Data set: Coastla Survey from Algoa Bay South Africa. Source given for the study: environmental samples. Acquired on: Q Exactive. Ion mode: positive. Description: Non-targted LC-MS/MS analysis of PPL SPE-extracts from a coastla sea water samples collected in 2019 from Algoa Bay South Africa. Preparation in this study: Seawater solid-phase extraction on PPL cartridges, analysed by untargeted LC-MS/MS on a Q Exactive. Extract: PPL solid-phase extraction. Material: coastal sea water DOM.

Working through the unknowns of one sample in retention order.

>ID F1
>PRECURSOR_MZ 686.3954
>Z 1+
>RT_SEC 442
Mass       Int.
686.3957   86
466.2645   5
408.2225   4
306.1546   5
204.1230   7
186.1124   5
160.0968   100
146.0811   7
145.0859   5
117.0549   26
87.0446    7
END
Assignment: Candidate ion formulas, none certain: C31H60NO15+ (100% of fragment height); C35H62NO8P2+ (100% of fragment height). Under C31H60NO15+: fragment formulas: 466.2645 C21H40NO10+, 408.2225 C18H34NO9+, 306.1546 C13H24NO7+, 204.1230 C9H18NO4+, 186.1124 C9H16NO3+, 160.0968 C7H14NO3+, 146.0811 C6H12NO3+, 145.0859 C7H13O3+, 117.0549 C5H9O3+, 87.0446 C4H7O2+. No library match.

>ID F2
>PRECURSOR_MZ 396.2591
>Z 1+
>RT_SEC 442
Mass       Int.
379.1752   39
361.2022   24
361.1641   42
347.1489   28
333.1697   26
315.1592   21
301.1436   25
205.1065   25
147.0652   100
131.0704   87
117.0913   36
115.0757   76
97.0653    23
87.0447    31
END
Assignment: Best ion formula, uncertain: C18H38NO8+. This spectrum alone may not be enough to confirm it. Estimated probability 0.55.
Assigned peaks: 205.1065: C9H17O5+ | 147.0652: C6H11O4+ | 131.0704: C6H11O3+ | 117.0913: C6H13O2+ | 115.0757: C6H11O2+ | 97.0653: C6H9O+ | 87.0447: C4H7O2+

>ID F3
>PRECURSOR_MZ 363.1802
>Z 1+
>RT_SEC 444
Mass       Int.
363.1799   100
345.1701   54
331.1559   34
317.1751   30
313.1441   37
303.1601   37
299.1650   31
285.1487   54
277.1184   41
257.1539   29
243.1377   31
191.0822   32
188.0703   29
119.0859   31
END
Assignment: Ion C20H27O6+, likely [M+H]+ of C20H26O6; structure open. Estimated probability 0.83.
Assigned peaks: 363.1799: precursor | 345.1701: C20H25O5+ (H2O lost) | 317.1751: C19H25O4+ (CH2O2 lost) | 313.1441: C19H21O4+ (CH6O2 lost) | 303.1601: C18H23O4+ (C2H4O2 lost) | 299.1650: C19H23O3+ (CH2O2 + H2O lost) | 285.1487: C18H21O3+ (C2H6O3 lost) | 257.1539: C17H21O2+ | 243.1377: C16H19O2+ | 119.0859: C9H11+

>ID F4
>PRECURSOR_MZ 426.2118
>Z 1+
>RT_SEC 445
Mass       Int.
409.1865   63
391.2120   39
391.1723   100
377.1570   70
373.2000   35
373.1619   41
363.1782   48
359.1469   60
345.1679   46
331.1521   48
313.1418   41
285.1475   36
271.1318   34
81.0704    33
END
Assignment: Ion formula C21H32NO8+; adduct and structure open. This scan alone may not settle the call.

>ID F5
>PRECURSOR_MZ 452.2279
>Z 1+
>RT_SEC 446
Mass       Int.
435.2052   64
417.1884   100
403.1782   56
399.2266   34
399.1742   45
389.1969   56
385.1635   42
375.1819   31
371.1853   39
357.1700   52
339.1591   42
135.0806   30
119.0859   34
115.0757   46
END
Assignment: Ion formula C23H34NO8+; adduct and structure open. Estimated probability 1.00.
Assigned peaks: 399.2266: C20H33NO7+• | 389.1969: C22H29O6+ (CH5NO2 lost) | 375.1819: C21H27O6+ (C2H7NO2 lost) | 371.1853: C22H27O5+ (CH7NO3 lost) | 357.1700: C21H25O5+ (C2H9NO3 lost) | 339.1591: C21H23O4+ | 135.0806: C9H11O+ | 119.0859: C9H11+ | 115.0757: C6H11O2+

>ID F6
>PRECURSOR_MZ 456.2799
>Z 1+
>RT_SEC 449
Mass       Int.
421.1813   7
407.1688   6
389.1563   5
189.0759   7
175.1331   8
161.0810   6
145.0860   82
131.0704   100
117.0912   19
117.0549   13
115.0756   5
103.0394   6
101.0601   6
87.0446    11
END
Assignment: Ion C20H42NO10+, likely [M+NH4]+ of C20H38O10; structure open. Estimated probability 0.73.
Assigned peaks: 189.0759: C8H13O5+ | 175.1331: C9H19O3+ | 161.0810: C7H13O4+ | 145.0860: C7H13O3+ | 131.0704: C6H11O3+ | 117.0912: C6H13O2+ | 117.0549: C5H9O3+ | 115.0756: C6H11O2+ | 103.0394: C4H7O3+ | 101.0601: C5H9O2+ | 87.0446: C4H7O2+

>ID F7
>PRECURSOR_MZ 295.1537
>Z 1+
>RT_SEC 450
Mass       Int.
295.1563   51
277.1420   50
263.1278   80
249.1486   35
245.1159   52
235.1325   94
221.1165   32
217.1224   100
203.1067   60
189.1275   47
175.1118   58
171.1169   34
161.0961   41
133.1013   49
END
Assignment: Neutral losses: CH4O to 263.1278, CH2O2 to 249.1486, C2H4O2 to 235.1325, C6H10O5 to 133.1013. Fragments with one fitting formula: 171.1169 C13H15+, 161.0961 C11H13O+, 133.1013 C10H13+. No formula scored well. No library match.

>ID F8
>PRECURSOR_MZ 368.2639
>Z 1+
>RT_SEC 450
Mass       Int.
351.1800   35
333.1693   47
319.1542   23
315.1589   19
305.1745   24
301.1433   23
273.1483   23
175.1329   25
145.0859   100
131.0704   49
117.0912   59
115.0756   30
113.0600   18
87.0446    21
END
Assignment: Best ion formula, uncertain: C17H38NO7+. Much of the strong signal is not assigned to this ion.

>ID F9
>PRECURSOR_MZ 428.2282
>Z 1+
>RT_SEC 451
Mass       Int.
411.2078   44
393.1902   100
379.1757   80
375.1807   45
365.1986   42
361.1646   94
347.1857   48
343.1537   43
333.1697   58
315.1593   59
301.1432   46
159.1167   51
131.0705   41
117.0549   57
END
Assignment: Ion formula C21H34NO8+; adduct and structure open. Estimated probability 0.99.
Assigned peaks: 379.1757: C20H27O7+ (CH7NO lost) | 375.1807: C21H27O6+ (2 H2O + NH3 lost) | 361.1646: C20H25O6+ (CH9NO2 lost) | 347.1857: C20H27O5+ (CH7NO3 lost) | 343.1537: C20H23O5+ (CH11NO3 lost) | 333.1697: C19H25O5+ (C2H9NO3 lost) | 315.1593: C19H23O4+ | 301.1432: C18H21O4+ | 159.1167: C12H15+ | 131.0705: C6H11O3+ | 117.0549: C5H9O3+

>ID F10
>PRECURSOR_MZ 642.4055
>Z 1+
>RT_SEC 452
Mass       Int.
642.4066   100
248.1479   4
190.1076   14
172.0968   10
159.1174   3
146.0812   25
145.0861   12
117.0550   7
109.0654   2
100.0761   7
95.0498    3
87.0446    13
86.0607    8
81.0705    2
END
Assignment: Fragments with one fitting formula: 172.0968 C8H14NO3+, 159.1174 C12H15+, 146.0812 C6H12NO3+, 145.0861 C7H13O3+, 117.0550 C5H9O3+, 109.0654 C7H9O+, 100.0761 C5H10NO+, 87.0446 C4H7O2+, 86.0607 C4H8NO+. No formula scored well. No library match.

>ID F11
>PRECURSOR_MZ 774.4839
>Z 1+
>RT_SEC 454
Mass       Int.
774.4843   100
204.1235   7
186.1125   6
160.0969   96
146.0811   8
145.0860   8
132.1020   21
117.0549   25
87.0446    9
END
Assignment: Fragments with one fitting formula: 160.0969 C7H14NO3+, 146.0811 C6H12NO3+, 145.0860 C7H13O3+, 132.1020 C6H14NO2+, 117.0549 C5H9O3+, 87.0446 C4H7O2+. No formula scored well. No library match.

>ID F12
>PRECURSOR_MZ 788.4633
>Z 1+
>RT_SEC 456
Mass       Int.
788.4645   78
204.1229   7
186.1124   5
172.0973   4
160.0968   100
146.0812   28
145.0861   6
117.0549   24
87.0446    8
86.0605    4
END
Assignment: Fragments with one fitting formula: 160.0968 C7H14NO3+, 146.0812 C6H12NO3+, 145.0861 C7H13O3+, 117.0549 C5H9O3+, 87.0446 C4H7O2+. No formula scored well. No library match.

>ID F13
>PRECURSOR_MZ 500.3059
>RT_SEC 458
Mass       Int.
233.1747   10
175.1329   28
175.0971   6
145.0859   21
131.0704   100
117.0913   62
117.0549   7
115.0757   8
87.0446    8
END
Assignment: Best ion formula, uncertain: C22H46NO11+. Estimated probability 0.67.
Assigned peaks: 233.1747: C12H25O4+ | 175.1329: C9H19O3+ | 175.0971: C8H15O4+ | 145.0859: C7H13O3+ | 131.0704: C6H11O3+ | 117.0913: C6H13O2+ | 117.0549: C5H9O3+ | 115.0757: C6H11O2+ | 87.0446: C4H7O2+

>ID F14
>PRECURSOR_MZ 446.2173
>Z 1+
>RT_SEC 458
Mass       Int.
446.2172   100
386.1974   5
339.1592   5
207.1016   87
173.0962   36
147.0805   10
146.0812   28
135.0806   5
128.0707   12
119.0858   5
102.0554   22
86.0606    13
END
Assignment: Ion C24H32NO7+, likely [M+H]+ of C24H31NO7; structure open. Estimated probability 0.90.
Assigned peaks: 446.2172: precursor | 386.1974: C22H28NO5+ (C2H4O2 lost) | 339.1592: C21H23O4+ | 207.1016: C12H15O3+ | 173.0962: C12H13O+ | 147.0805: C10H11O+ | 146.0812: C6H12NO3+ | 135.0806: C9H11O+ | 128.0707: C6H10NO2+ | 119.0858: C9H11+ | 102.0554: C4H8NO2+ | 86.0606: C4H8NO+

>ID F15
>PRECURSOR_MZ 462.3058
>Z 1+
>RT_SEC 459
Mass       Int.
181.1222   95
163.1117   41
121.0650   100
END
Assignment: Best ion formula, uncertain: C23H44NO8+. Another ion of the same compound would help confirm this. Estimated probability 0.80.
Assigned peaks: 181.1222: C11H17O2+ | 163.1117: C11H15O+ | 121.0650: C8H9O+

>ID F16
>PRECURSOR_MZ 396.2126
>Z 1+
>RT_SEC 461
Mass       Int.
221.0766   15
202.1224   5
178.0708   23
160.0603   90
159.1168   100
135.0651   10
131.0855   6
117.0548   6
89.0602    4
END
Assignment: Best ion formula, uncertain: C19H30N3O6+. Estimated probability 0.82.
Assigned peaks: 221.0766: C7H13N2O6+ | 202.1224: C13H16NO+ | 178.0708: C6H12NO5+ | 160.0603: C6H10NO4+ | 159.1168: C12H15+ | 135.0651: C5H11O4+ | 131.0855: C10H11+ | 117.0548: C5H9O3+ | 89.0602: C4H9O2+

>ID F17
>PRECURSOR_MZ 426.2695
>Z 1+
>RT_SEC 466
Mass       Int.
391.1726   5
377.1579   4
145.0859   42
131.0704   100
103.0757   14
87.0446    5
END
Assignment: Ion C19H40NO9+, likely [M+NH4]+ of C19H36O9; structure open. Estimated probability 0.82.
Assigned peaks: 145.0859: C7H13O3+ | 131.0704: C6H11O3+ | 103.0757: C5H11O2+ | 87.0446: C4H7O2+

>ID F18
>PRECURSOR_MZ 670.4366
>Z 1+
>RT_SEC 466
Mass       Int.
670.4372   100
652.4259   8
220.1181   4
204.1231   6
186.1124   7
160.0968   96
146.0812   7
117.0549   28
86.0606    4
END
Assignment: Candidate ion formulas, none certain: C32H64NO13+ (96% of fragment height); C36H66NO6P2+ (96% of fragment height). Under C32H64NO13+: assigned ions: 652.4259 C32H62NO12+, 220.1181 C9H18NO5+, 204.1231 C9H18NO4+, 186.1124 C9H16NO3+, 160.0968 C7H14NO3+, 146.0812 C6H12NO3+, 117.0549 C5H9O3+, 86.0606 C4H8NO+. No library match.

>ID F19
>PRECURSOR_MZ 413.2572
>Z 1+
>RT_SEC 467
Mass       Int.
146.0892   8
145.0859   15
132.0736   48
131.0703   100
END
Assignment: Best ion formula, uncertain: C18H38NO9+. The selected precursor is its M+1 isotope peak. Estimated probability 0.56.

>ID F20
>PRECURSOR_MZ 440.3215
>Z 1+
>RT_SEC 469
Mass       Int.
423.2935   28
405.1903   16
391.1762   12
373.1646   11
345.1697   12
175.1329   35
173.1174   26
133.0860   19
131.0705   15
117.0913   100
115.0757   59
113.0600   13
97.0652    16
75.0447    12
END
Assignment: Ion C21H46NO8+, likely [M+NH4]+ of C21H42O8; structure open. Estimated probability 0.88.
Assigned peaks: 175.1329: C9H19O3+ | 173.1174: C9H17O3+ | 133.0860: C6H13O3+ | 131.0705: C6H11O3+ | 117.0913: C6H13O2+ | 115.0757: C6H11O2+ | 113.0600: C6H9O2+ | 97.0652: C6H9O+ | 75.0447: C3H7O2+

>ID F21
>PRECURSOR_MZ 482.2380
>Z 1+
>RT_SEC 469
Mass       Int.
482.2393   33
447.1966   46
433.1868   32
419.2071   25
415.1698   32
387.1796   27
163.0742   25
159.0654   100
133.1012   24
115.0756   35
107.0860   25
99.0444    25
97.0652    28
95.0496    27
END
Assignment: Ion C24H36NO9+, likely [M+NH4]+ of C24H32O9; structure open. This scan alone may not settle the call. Estimated probability 0.91.
Assigned peaks: 482.2393: precursor | 433.1868: C23H29O8+ (CH7NO lost) | 419.2071: C23H31O7+ (CH5NO2 lost) | 159.0654: C7H11O4+ | 133.1012: C10H13+ | 115.0756: C6H11O2+ | 107.0860: C8H11+ | 99.0444: C5H7O2+ | 97.0652: C6H9O+ | 95.0496: C6H7O+

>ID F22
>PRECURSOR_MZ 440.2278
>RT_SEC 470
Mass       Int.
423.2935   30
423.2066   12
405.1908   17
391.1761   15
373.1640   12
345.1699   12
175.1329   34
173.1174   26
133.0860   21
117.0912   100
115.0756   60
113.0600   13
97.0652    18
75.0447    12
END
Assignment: Best ion formula, uncertain: C22H34NO8+. Estimated probability 0.85.
Structure candidates for C22H30O8 [M+NH4]+, most likely first: Picrasin F, COC1=CC(C)C2CC3OC(=O)CC4(O)C(C)(O)C5OCOC5C(C2(C)C1=O)C34C: 10% | none of these: 90%
Assigned peaks: 405.1908: C22H29O7+ (H2O + NH3 lost) | 391.1761: C21H27O7+ (CH7NO lost) | 345.1699: C20H25O5+ (C2H9NO3 lost) | 175.1329: C9H19O3+ | 173.1174: C9H17O3+ | 133.0860: C6H13O3+ | 117.0912: C6H13O2+ | 115.0756: C6H11O2+ | 113.0600: C6H9O2+ | 97.0652: C6H9O+ | 75.0447: C3H7O2+

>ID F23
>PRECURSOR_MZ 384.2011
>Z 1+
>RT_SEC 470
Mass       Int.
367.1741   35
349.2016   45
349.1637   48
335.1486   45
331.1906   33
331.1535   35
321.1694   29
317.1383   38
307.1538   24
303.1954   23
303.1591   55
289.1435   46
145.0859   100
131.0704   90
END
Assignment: Best ion formula, uncertain: C19H30NO7+. Estimated probability 0.81.
Assigned peaks: 335.1486: C18H23O6+ (CH7NO lost) | 321.1694: C18H25O5+ (CH5NO2 lost) | 317.1383: C18H21O5+ (CH9NO2 lost) | 307.1538: C17H23O5+ (C2H7NO2 lost) | 303.1591: C18H23O4+ (CH7NO3 lost) | 289.1435: C17H21O4+ (C2H9NO3 lost) | 145.0859: C7H13O3+ | 131.0704: C6H11O3+

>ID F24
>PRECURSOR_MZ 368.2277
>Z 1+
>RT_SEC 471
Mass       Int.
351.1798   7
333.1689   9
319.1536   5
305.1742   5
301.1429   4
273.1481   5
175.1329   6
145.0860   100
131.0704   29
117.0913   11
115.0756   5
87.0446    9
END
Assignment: Best ion formula, uncertain: C16H34NO8+. This scan alone may not settle the call. Estimated probability 0.70.
Assigned peaks: 175.1329: C9H19O3+ | 145.0860: C7H13O3+ | 131.0704: C6H11O3+ | 117.0913: C6H13O2+ | 115.0756: C6H11O2+ | 87.0446: C4H7O2+

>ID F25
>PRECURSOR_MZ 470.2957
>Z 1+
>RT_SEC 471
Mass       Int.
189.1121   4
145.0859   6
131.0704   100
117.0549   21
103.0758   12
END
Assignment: Ion C21H44NO10+, likely [M+NH4]+ of C21H40O10; structure open. This scan alone may not settle the call. Estimated probability 0.79.
Structure candidates for C21H40O10 [M+NH4]+, most likely first: C=COCCOCCOCCOCCOCCOCCOCCOCCC(=O)OCC: 14% | none of these: 86%
Assigned peaks: 189.1121: C9H17O4+ | 145.0859: C7H13O3+ | 131.0704: C6H11O3+ | 117.0549: C5H9O3+ | 103.0758: C5H11O2+

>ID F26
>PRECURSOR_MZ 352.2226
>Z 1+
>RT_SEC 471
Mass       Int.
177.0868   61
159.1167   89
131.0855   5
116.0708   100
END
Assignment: Best ion formula, uncertain: C18H30N3O4+. Estimated probability 0.75.
Assigned peaks: 177.0868: C6H13N2O4+ | 159.1167: C12H15+ | 131.0855: C10H11+ | 116.0708: C5H10NO2+

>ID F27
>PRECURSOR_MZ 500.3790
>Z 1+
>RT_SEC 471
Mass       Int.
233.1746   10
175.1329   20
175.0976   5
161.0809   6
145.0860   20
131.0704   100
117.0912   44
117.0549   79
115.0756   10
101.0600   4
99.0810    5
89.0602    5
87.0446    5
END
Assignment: [M+NH4]+ of C24H50O9; probably PPG (8), CC(O)COC(C)COC(C)COC(C)COC(C)COC(C)COC(C)COC(C)CO or a near isomer. Estimated probability 0.77.
Structure candidates for C24H50O9 [M+NH4]+, most likely first: PPG (8), CC(O)COC(C)COC(C)COC(C)COC(C)COC(C)COC(C)COC(C)CO: 22% | OCCCOCCCOCCCOCCCOCCCOCCCOCCCOCCCO: 10% | none of these: 68%
Assigned peaks: 233.1746: C12H25O4+ | 175.1329: C9H19O3+ | 175.0976: C8H15O4+ | 161.0809: C7H13O4+ | 145.0860: C7H13O3+ | 131.0704: C6H11O3+ | 117.0912: C6H13O2+ | 117.0549: C5H9O3+ | 115.0756: C6H11O2+ | 101.0600: C5H9O2+ | 99.0810: C6H11O+ | 89.0602: C4H9O2+ | 87.0446: C4H7O2+

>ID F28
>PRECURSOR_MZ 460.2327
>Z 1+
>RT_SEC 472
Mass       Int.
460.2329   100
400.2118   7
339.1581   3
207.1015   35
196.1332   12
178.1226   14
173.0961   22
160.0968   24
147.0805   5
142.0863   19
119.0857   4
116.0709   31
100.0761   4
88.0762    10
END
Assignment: Best ion formula, uncertain: C25H34NO7+. Estimated probability 0.75.
Assigned peaks: 460.2329: precursor | 400.2118: C23H30NO5+ (C2H4O2 lost) | 207.1015: C12H15O3+ | 196.1332: C11H18NO2+ | 178.1226: C11H16NO+ | 173.0961: C12H13O+ | 160.0968: C7H14NO3+ | 147.0805: C10H11O+ | 142.0863: C7H12NO2+ | 119.0857: C9H11+ | 116.0709: C5H10NO2+ | 100.0761: C5H10NO+ | 88.0762: C4H10NO+

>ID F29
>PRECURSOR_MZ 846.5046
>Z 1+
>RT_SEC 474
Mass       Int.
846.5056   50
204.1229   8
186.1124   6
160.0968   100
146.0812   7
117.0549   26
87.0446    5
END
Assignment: Fragments with one fitting formula: 160.0968 C7H14NO3+, 146.0812 C6H12NO3+, 117.0549 C5H9O3+, 87.0446 C4H7O2+. No formula scored well. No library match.
